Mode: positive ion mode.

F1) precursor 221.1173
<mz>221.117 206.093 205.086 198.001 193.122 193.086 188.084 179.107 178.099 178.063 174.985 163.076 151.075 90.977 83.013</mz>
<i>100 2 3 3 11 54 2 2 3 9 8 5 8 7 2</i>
Likely formula C13H16O3 ([M+H]+, ion C13H17O3+). RT = 733 s.
Candidates for C13H16O3 [M+H]+, with the chance of each: 0.17 6-hydroxy-2,5,7,8-tetramethyl-2,3-dihydrochromen-4-one, Cc1c(C)c2c(c(C)c1O)C(=O)CC(C)O2; 0.04 Cc1c2c(c(O)c3c1OC(C)C3)OC(C)C2; 0.03 2,5,7,8-tetramethyl-4-methylidene-1,3-benzodioxin-6-ol, C=C1OC(C)Oc2c(C)c(C)c(O)c(C)c21; 0.76 other
Peaks: 151.075 = C9H11O2+ (loss of C4H6O); 163.076 = C10H11O2+ (loss of C3H6O); 178.063 = C10H10O3+•; 179.107 = C11H15O2+ (loss of C2H2O); 193.086 = C11H13O3+ (loss of C2H4); 193.122 = C12H17O2+ (loss of CO); 205.086 = C12H13O3+ (loss of CH4); 221.117 = C13H17O3+ precursor

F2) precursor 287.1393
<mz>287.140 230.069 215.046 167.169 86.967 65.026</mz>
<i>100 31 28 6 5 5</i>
Likely formula C16H18N2O3 ([M+H]+, ion C16H19N2O3+). RT = 786 s.
Peaks: 65.026 = C4H3N+•; 215.046 = C11H7N2O3+ (loss of C5H12); 230.069 = C12H10N2O3+•; 287.140 = C16H19N2O3+ precursor

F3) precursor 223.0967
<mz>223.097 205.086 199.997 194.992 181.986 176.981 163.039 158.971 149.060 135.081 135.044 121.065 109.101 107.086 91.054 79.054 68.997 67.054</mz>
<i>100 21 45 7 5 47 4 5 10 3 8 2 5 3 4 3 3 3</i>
Likely formula C12H14O4 ([M+H]+, ion C12H15O4+). RT = 788 s

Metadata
Sample origin: Eurotium cristatum
Data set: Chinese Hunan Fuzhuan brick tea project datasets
